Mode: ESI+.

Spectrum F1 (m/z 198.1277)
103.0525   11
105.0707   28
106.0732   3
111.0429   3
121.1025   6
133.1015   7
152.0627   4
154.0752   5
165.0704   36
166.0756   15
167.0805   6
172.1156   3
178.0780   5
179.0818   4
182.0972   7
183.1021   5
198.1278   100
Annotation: Likely formula C14H15N ([M+H]+, ion C14H16N+). Retention time: 2.9 min.

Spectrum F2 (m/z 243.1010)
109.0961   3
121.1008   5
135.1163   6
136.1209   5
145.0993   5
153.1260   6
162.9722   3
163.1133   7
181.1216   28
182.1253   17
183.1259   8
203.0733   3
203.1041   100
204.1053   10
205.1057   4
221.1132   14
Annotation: Tentative composition C15H15O3+. This ion alone may not settle the call. Much of the strong signal is not assigned to this ion. Retention time: 3.2 min.

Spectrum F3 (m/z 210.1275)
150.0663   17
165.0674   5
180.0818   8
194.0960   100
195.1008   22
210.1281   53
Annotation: Likely formula C15H15N ([M+H]+, ion C15H16N+). Confidence 0.83. Retention time: 5.2 min.
Peak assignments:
- 210.1281 precursor
- 194.0960 C14H12N+
- 180.0818 C13H10N+
Structure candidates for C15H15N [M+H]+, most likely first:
- 9,9-dimethyl-10H-acridine, CC1(C)c2ccccc2Nc2ccccc21 (23%)
- 1,1,2-Trimethyl-1H-benzo[e]indole, CC1=Nc2ccc3ccccc3c2C1(C)C (5%)
- not listed (72%)

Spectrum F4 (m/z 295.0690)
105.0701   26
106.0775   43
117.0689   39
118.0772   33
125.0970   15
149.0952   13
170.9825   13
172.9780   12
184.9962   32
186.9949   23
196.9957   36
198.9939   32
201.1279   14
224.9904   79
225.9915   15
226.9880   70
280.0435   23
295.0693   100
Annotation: Small ions: 105.0701 C8H9+. Retention time: 5.6 min.

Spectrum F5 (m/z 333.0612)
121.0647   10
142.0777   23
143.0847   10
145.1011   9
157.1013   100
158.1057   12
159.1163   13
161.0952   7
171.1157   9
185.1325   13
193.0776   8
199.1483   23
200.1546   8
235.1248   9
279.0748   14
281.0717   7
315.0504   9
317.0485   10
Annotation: Likely formula C15H22BrClO ([M+H]+, ion C15H23BrClO+). Retention time: 6.0 min.

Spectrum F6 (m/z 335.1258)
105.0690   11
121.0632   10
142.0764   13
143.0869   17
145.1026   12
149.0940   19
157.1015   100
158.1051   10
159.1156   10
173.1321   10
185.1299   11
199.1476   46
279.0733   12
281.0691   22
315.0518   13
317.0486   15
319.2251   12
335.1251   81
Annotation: [M+Na]+ of C19H20O4; a weak lead is Benzyl butyl phthalate, CCCCOC(=O)c1ccccc1C(=O)OCc1ccccc1 or something close to it. This ion alone may not settle the call. Confidence 0.69. Retention time: 6.2 min.
Peak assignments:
- 335.1251 precursor
- 199.1476 C15H19+
- 173.1321 C13H17+
- 157.1015 C12H13+
- 149.0940 C8H14NaO+
- 121.0632 C6H10NaO+
- 105.0690 C8H9+

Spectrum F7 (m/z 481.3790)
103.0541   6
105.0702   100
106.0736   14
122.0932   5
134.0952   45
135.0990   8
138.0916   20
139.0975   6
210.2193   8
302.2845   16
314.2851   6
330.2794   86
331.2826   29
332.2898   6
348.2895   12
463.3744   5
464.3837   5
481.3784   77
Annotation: Small ions: 138.0916 C8H12NO+, 105.0702 C8H9+, 103.0541 C8H7+. Retention time: 6.8 min.

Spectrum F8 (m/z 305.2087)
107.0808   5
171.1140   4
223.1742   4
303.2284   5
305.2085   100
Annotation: Ion formula C17H30NaO3+; adduct and structure open. This ion alone may not settle the call. Retention time: 6.8 min.

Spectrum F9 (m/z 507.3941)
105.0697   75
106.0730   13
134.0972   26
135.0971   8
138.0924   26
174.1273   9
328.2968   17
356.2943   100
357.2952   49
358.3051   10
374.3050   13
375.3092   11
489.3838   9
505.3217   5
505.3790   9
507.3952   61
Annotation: Small ions: 174.1273 C12H16N+, 134.0972 C9H12N+, 105.0697 C8H9+. Retention time: 7.0 min.

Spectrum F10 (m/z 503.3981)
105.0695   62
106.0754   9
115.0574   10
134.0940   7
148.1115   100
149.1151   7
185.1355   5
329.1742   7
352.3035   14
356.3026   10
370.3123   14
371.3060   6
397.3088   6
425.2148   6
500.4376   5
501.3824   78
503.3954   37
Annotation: Small ions: 148.1115 C10H14N+, 105.0695 C8H9+. Retention time: 7.4 min.

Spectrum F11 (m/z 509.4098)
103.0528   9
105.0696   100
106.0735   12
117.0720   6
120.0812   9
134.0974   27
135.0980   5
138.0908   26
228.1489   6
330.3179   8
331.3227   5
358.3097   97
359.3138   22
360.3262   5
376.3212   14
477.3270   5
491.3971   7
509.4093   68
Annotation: Tentative composition C33H53N2O2+. Confidence 0.79. Retention time: 7.6 min.
Peak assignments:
- 509.4093 precursor
- 491.3971 C33H51N2O+
- 376.3212 C24H42NO2+
- 360.3262 C24H42NO+
- 358.3097 C24H40NO+
- 138.0908 C8H12NO+
- 134.0974 C9H12N+
- 120.0812 C8H10N+
- 105.0696 C8H9+

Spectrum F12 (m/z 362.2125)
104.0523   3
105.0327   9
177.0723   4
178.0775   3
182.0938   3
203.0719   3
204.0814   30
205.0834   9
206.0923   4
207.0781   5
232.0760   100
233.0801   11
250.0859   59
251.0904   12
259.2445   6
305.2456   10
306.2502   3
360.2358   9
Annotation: Likely Octocrylene, CCCCC(CC)COC(=O)C(C#N)=C(c1ccccc1)c1ccccc1 (C24H27NO2, [M+H]+). Class: Benzene and substituted derivatives. This scan alone may not settle the call. Confidence 0.90. Retention time: 8.1 min.
Peak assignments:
- 250.0859 C16H12NO2+
- 232.0760 C16H10NO+
- 204.0814 C15H10N+
- 105.0327 C7H5O+
Structure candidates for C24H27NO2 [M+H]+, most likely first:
- Octocrylene, CCCCC(CC)COC(=O)C(C#N)=C(c1ccccc1)c1ccccc1 (90%)
- not listed (10%)

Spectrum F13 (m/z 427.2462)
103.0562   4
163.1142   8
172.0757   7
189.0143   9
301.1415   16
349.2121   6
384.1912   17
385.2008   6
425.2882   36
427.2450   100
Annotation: Tentative composition C24H36NaO5+. Retention time: 8.2 min.

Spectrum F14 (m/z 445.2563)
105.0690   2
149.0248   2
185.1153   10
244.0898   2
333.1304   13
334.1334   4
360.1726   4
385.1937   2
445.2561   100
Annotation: Tentative composition C24H38NaO6+. Class: Benzene and substituted derivatives. Confidence 0.85. Retention time: 8.2 min.
Peak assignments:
- 445.2561 precursor
- 333.1304 C16H22NaO6+
- 185.1153 C8H18NaO3+
- 105.0690 C8H9+

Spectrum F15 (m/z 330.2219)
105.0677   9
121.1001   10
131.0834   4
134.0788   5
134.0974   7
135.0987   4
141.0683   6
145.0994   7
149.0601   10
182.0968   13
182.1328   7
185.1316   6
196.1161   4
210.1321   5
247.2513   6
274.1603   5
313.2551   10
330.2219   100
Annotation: Likely formula C24H27N ([M+H]+, ion C24H28N+). Retention time: 8.4 min.

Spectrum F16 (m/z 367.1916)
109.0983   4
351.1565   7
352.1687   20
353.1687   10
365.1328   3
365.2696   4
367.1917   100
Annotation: Tentative composition C24H23N4+. This scan alone may not settle the call. Retention time: 8.7 min.

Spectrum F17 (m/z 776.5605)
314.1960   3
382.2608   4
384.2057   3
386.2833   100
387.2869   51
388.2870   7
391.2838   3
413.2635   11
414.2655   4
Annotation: Tentative composition C45H79NO7P+. Class: Glycerophospholipids. Confidence 0.82. Retention time: 9.8 min.
Peak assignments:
- 413.2635 C19H42O7P+
- 387.2869 C25H39O3+

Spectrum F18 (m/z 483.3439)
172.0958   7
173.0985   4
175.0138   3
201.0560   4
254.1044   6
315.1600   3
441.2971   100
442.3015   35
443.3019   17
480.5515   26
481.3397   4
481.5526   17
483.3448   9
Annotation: Ranked ion formulas (unconfirmed): C26H47N2O6+ (56% of fragment height). Precursor loses C3H6 to 441.2971. Retention time: 10.6 min.

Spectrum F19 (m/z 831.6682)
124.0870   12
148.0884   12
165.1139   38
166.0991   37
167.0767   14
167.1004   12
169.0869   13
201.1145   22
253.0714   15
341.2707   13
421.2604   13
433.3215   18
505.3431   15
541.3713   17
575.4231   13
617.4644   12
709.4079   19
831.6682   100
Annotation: No confident match or formula. Retention time: 11.3 min.

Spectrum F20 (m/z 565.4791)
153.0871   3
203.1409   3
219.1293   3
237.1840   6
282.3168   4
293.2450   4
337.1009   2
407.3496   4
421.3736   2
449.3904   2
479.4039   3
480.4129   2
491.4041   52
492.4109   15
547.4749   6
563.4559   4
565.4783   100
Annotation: Ranked ion formulas (unconfirmed): C30H65N2O7+ (62% of fragment height). Retention time: 11.7 min.

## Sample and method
Source: Cyanobacteria
Instrument: maXis
Title: Cyanobacteria Plate 32 33 34
